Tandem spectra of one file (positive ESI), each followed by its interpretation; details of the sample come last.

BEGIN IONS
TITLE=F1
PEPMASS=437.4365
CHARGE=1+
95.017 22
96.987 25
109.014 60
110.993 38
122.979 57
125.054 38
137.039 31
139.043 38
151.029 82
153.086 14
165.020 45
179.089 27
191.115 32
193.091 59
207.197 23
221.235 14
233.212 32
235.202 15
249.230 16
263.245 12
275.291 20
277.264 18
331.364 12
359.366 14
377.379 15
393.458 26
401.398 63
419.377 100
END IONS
Ion formula C29H57O2+; adduct and structure open. A better scan would help confirm this. Much of the strong signal is not assigned to this ion. It comes off at 37.9 min.

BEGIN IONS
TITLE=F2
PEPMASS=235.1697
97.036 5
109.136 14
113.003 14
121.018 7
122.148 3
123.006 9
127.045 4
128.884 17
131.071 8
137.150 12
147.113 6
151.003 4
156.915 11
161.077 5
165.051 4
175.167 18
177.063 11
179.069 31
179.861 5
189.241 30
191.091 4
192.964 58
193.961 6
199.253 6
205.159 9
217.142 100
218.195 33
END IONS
Unknown. It comes off at 38.1 min.

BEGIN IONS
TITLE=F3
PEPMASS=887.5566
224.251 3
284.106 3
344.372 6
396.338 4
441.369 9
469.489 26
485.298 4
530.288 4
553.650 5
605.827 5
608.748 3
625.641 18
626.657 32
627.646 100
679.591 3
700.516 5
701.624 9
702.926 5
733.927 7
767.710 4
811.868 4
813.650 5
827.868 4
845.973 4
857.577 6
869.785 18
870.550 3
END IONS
Tentative composition C47H82O13P+. What was isolated is the M+2 isotope of that ion. It comes off at 45.7 min.

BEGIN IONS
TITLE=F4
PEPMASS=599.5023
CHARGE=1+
91.054 13 C7H7+
93.070 8 C7H9+
95.085 29 C7H11+
97.101 6 C7H13+
105.070 14 C8H9+
107.085 5 C8H11+
109.101 16 C8H13+
117.070 5 C9H9+
119.086 21 C9H11+
121.101 7 C9H13+
123.117 8 C9H15+
131.085 7 C10H11+
133.101 18 C10H13+
137.133 6 C10H17+
145.100 4
147.117 7 C11H15+
171.116 4 C13H15+
185.133 5 C14H17+
189.164 3
203.179 13 C15H23+
239.237 5 C16H31O+
257.248 4
269.229 6
283.169 3
306.889 4
313.274 100 C19H37O3+
367.284 9 C22H39O4+
599.502 37 precursor
END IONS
Tentative composition C39H67O4+. It comes off at 46.4 min.

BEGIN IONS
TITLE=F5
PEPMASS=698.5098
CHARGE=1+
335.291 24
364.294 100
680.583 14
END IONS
Tentative composition C39H73NO7P+. A better scan would help confirm this. It comes off at 54.6 min.

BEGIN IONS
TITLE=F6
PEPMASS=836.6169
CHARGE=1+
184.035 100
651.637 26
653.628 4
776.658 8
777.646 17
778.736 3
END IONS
Tentative composition C48H87NO8P+. It comes off at 57.8 min.

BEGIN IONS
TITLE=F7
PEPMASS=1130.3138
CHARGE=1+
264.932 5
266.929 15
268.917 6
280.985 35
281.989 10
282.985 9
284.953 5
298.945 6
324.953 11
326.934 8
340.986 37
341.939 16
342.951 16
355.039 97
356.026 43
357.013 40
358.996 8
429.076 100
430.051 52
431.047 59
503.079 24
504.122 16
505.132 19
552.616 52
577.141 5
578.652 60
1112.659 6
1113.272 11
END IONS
Likely siloxane background ion. A better scan would help confirm this. It comes off at 69.0 min.

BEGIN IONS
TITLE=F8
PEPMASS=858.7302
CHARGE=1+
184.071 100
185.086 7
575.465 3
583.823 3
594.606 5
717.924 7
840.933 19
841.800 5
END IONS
Tentative composition C50H101NO7P+. It comes off at 76.3 min.

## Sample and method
Organism: Homo sapiens
Acquired on: LTQ Orbitrap Velos
Preparation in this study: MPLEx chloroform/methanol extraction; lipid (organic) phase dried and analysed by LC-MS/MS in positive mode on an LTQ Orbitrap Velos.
This injection: method: lipidomics, positive mode; treatment: MERS-CoV delta16 mutant infection; material: Calu-3 2B4 cells; time: 0 hours
Data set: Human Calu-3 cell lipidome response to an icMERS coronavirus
